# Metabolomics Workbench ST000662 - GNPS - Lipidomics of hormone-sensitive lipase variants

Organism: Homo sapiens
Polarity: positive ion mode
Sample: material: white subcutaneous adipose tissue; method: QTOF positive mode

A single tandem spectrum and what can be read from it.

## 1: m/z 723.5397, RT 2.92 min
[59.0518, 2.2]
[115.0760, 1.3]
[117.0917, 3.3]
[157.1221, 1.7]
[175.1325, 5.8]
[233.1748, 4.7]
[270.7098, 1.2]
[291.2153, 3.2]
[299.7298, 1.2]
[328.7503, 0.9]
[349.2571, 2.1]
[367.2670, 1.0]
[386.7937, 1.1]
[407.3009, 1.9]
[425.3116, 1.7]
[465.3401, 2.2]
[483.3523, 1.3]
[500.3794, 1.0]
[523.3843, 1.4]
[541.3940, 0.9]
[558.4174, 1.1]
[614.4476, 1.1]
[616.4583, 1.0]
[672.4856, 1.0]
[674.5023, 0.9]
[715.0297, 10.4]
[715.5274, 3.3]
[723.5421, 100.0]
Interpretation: Fragments with one fitting formula: 117.0917 C6H13O2+, 115.0760 C6H11O2+. No confident formula. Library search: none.
